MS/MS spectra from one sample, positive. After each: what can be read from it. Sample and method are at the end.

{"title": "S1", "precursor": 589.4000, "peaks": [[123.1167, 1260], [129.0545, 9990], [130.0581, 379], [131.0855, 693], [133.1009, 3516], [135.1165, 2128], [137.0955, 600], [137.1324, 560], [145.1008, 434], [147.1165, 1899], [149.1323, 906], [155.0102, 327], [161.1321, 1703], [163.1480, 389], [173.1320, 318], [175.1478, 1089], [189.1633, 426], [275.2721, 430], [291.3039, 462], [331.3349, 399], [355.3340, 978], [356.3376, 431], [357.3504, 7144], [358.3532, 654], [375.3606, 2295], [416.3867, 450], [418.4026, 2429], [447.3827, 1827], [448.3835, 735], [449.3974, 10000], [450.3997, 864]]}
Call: Small ions: 137.1324 C10H17+, 131.0855 C10H11+, 123.1167 C9H15+. Formula: undetermined. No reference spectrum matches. Observed at 15.9 min.

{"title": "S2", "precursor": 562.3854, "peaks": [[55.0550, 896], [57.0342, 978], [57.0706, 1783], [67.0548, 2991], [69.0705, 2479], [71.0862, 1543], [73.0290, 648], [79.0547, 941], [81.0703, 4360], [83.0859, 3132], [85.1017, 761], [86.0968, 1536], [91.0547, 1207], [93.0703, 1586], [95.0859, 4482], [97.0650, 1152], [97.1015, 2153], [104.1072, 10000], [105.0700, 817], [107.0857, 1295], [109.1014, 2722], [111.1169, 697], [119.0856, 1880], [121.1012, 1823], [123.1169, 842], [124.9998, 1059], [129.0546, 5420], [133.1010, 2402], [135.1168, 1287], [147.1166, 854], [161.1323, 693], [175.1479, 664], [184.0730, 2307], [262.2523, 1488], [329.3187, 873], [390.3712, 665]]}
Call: Small ions: 129.0546 C6H9O3+, 109.1014 C8H13+, 104.1072 C5H14NO+, 95.0859 C7H11+, 83.0859 C6H11+, 81.0703 C6H9+, 69.0705 C5H9+, 67.0548 C5H7+. Possible markers: 104.1072 (choline). Formula: undetermined. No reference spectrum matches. Observed at 16.6 min.

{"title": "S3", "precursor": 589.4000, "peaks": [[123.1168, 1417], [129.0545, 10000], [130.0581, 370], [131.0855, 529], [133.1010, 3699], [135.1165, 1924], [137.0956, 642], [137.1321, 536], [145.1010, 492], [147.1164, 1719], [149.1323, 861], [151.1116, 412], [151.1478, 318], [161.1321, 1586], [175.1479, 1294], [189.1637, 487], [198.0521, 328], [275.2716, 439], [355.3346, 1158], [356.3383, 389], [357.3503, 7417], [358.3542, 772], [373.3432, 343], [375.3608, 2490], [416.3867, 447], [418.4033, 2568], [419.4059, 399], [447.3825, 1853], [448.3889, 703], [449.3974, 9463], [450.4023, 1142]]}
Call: Small ions: 133.1010 C10H13+, 131.0855 C10H11+, 123.1168 C9H15+. Formula: undetermined. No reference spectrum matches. Observed at 16.7 min.

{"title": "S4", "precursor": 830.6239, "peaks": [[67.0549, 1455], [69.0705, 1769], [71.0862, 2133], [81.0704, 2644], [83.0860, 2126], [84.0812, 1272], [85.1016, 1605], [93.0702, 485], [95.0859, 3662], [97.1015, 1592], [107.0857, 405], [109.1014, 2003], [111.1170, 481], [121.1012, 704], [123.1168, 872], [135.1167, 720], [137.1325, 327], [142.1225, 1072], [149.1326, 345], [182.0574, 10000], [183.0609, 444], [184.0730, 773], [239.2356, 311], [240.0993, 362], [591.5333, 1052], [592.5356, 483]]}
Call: Small ions: 109.1014 C8H13+, 97.1015 C7H13+, 95.0859 C7H11+, 85.1016 C6H13+, 83.0860 C6H11+, 81.0704 C6H9+, 71.0862 C5H11+, 69.0705 C5H9+. Formula: undetermined. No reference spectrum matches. Observed at 16.4 min.

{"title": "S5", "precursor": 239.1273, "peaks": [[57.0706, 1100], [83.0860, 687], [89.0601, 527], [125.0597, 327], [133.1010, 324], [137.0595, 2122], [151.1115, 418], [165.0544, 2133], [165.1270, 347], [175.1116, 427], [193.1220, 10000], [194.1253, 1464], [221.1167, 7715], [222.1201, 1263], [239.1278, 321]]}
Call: Small ions: 89.0601 C4H9O2+, 83.0860 C6H11+, 57.0706 C4H9+. Formula: undetermined. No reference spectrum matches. Observed at 16.5 min.

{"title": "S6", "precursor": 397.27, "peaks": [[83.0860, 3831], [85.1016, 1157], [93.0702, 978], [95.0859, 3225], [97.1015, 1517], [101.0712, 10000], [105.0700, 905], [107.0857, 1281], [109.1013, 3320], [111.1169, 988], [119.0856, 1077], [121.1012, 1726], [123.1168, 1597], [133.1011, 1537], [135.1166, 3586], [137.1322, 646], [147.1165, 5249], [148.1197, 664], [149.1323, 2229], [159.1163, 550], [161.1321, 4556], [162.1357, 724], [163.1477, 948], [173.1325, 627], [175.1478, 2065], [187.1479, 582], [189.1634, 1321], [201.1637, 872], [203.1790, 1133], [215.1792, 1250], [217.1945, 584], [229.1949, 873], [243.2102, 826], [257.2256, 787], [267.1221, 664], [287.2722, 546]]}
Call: Small ions: 133.1011 C10H13+, 123.1168 C9H15+, 121.1012 C9H13+, 109.1013 C8H13+, 101.0712 C4H9N2O+, 97.1015 C7H13+, 95.0859 C7H11+, 83.0860 C6H11+. Formula: undetermined. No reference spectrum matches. Observed at 15.8 min.

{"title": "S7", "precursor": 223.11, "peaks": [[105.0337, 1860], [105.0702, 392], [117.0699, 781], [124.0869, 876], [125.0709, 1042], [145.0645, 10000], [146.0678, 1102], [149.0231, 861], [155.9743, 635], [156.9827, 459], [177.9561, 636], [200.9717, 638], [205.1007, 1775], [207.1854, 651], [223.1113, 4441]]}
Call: Small ions: 117.0699 C9H9+. Formula: undetermined. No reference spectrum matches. Observed at 16.7 min.

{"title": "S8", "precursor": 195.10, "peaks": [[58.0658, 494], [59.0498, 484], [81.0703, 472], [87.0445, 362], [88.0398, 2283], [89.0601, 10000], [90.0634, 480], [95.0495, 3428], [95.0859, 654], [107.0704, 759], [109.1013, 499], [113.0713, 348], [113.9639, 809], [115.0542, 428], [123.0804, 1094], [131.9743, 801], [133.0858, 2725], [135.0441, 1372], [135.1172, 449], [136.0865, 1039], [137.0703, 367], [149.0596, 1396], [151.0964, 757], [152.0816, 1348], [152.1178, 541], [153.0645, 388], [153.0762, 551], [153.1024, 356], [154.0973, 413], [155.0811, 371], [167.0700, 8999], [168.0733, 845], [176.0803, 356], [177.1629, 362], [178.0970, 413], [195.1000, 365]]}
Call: Small ions: 153.0762 C5H13O5+, 123.0804 C8H11O+, 107.0704 C4H11O3+, 95.0859 C7H11+, 95.0495 C6H7O+, 89.0601 C4H9O2+, 88.0398 C3H6NO2+. Possible markers: 89.0601 (polyethylene glycol unit). Formula: undetermined. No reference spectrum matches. Observed at 16.4 min.

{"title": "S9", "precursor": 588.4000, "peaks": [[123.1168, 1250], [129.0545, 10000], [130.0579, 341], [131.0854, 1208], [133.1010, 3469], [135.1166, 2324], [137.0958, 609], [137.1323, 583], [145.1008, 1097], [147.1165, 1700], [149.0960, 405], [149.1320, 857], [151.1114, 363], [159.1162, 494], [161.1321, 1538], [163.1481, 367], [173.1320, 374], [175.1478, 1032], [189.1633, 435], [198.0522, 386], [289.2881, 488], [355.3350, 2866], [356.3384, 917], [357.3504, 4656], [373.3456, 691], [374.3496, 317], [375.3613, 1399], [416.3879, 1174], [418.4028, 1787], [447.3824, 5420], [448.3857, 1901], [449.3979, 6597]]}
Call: Small ions: 133.1010 C10H13+, 131.0854 C10H11+, 129.0545 C6H9O3+, 123.1168 C9H15+. Formula: undetermined. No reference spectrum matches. Observed at 16.1 min.

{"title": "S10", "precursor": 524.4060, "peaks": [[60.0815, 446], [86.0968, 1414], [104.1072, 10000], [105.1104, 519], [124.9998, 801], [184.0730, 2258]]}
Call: Small ions: 104.1072 C5H14NO+, 86.0968 C5H12N+. Possible markers: 104.1072 (choline). Formula: undetermined. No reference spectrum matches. Observed at 16.7 min.

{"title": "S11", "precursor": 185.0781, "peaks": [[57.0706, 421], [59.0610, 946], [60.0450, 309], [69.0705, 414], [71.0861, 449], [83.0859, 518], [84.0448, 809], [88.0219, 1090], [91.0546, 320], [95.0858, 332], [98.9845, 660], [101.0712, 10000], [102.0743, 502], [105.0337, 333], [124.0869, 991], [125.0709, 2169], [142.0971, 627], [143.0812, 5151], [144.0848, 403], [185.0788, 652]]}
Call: Small ions: 125.0709 C6H9N2O+, 124.0869 C6H10N3+, 83.0859 C6H11+. Formula: undetermined. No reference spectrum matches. Observed at 16.7 min.

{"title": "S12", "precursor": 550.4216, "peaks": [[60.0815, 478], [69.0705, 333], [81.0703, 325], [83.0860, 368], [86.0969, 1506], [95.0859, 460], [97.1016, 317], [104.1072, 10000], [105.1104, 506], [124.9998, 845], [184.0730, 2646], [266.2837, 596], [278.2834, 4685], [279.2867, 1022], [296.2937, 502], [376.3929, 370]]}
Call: Small ions: 104.1072 C5H14NO+, 86.0969 C5H12N+. Possible markers: 104.1072 (choline). Formula: undetermined. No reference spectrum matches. Observed at 15.8 min.

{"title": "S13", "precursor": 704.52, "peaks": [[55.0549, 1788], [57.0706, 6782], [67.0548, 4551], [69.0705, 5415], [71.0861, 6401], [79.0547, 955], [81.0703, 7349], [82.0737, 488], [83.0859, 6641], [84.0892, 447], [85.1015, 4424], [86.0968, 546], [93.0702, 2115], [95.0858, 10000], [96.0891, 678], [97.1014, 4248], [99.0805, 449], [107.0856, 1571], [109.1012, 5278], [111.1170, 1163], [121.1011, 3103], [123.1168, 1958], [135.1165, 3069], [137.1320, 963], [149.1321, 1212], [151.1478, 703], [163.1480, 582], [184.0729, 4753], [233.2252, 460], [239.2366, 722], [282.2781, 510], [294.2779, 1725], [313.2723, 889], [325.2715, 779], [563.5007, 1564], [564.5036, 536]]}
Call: Small ions: 109.1012 C8H13+, 95.0858 C7H11+, 83.0859 C6H11+, 81.0703 C6H9+, 71.0861 C5H11+, 69.0705 C5H9+, 67.0548 C5H7+, 57.0706 C4H9+. Formula: undetermined. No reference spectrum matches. Observed at 16.0 min.

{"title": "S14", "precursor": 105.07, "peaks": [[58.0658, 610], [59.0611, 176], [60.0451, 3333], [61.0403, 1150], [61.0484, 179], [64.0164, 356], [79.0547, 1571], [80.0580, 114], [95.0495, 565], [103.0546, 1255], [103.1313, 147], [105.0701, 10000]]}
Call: Small ions: 103.0546 C8H7+, 79.0547 C6H7+. Formula: undetermined. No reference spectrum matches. Observed at 16.3 min.

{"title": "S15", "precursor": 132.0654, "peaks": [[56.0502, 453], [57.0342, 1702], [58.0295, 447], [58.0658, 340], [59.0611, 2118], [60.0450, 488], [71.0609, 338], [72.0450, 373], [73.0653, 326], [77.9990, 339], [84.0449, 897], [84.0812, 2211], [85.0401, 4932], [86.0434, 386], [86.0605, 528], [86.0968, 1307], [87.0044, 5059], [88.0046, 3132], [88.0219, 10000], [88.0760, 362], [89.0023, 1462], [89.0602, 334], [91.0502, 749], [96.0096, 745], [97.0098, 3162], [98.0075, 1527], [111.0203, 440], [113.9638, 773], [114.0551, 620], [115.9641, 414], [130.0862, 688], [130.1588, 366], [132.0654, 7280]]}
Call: Small ions: 114.0551 C5H8NO2+, 86.0605 C4H8NO+, 85.0401 C3H5N2O+, 84.0812 C5H10N+, 84.0449 C4H6NO+, 59.0611 C2H7N2+, 57.0342 C3H5O+. Possible markers: 84.0812 (lysine or pipecolate immonium). Formula: undetermined. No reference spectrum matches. Observed at 16.8 min.

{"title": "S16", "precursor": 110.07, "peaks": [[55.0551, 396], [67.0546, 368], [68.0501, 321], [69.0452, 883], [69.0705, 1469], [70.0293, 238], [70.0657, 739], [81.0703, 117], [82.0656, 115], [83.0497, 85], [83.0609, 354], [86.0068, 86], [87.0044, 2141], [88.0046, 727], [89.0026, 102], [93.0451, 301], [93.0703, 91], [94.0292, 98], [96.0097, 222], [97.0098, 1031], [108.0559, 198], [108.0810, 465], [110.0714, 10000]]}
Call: Small ions: 108.0559 C5H6N3+, 93.0451 C5H5N2+, 83.0609 C4H7N2+, 82.0656 C5H8N+, 69.0452 C3H5N2+, 68.0501 C4H6N+, 67.0546 C5H7+. Formula: undetermined. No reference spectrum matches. Observed at 16.2 min.

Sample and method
Source: Nostoc punctiforme
Mass spectrometer: Q Exactive
Preparation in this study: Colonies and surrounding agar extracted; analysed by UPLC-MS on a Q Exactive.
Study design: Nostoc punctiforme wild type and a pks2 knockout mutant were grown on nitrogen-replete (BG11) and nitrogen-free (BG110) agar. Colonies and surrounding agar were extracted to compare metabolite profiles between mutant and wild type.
Extract: colony and surrounding agar
Medium: BG110 agar (no nitrogen)
Genotype: pks2 knockout
Strain: ATCC 29133 (PCC 73102)
Dataset: Nostoc punctiforme ATCC 29133
